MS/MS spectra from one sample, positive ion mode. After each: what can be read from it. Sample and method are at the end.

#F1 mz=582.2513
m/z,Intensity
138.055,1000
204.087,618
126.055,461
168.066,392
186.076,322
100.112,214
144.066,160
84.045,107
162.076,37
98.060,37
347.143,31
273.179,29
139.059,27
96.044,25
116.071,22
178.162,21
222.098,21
Fragments with one fitting formula: 168.066 C8H10NO3+, 144.066 C6H10NO3+, 100.112 C6H14N+, 84.045 C4H6NO+. Ranked ion formulas (unconfirmed): C28H40NO12+, score 0.10. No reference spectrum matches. tR 0.6 min.

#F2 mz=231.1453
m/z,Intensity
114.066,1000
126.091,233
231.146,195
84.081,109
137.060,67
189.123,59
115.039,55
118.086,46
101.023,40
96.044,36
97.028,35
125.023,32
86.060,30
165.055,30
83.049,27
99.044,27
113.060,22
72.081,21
C9H19N4O3+; most likely C9H18N4O3 as [M+H]+. No structure assigned. Likely class: Carboxylic acids and derivatives. A better scan would help confirm this. Confidence 0.93. tR 0.5 min.
Ranked candidates for C9H18N4O3 [M+H]+: CC(C)C(NC(=O)CN(C)C(=N)N)C(=O)O (0.30); CC(NC(=N)N)C(=O)NC(C(=O)O)C(C)C (in silico) (0.06); none of these (0.64)
Fragment ions: 231.146: C9H19N4O3+ precursor; 189.123: C8H17N2O3+ (loss of CH2N2); 126.091: C7H12NO+ (loss of C2H7N3O2); 118.086: C5H12NO2+ (loss of C4H7N3O); 115.039: C5H7O3+ (loss of C4H12N4); 114.066: C4H8N3O+ (loss of C5H11NO2); 101.023: C4H5O3+ (loss of C5H14N4); 84.081: C5H10N+ (loss of C4H9N3O3)

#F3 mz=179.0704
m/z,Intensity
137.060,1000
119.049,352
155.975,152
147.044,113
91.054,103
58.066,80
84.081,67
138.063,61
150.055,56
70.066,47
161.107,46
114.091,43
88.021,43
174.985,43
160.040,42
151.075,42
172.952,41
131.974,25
Tentative composition C10H11O3+. Another ion of the same compound would help confirm this. Confidence 0.85. tR 0.6 min.
Fragment ions: 151.075: C9H11O2+ (loss of CO); 147.044: C9H7O2+ (loss of CH4O); 137.060: C8H9O2+ (loss of C2H2O); 119.049: C8H7O+ (loss of C2H4O2); 91.054: C7H7+ (loss of C3H4O3)

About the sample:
Sample origin: Mus musculus
Mass spectrometer: Q Exactive
Preparation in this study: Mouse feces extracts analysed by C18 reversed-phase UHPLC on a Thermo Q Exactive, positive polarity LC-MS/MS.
Material: feces
Genotype: Fpr1 knockout
Medium: normal chow diet
Study: SEED - Fpr1
Keywords: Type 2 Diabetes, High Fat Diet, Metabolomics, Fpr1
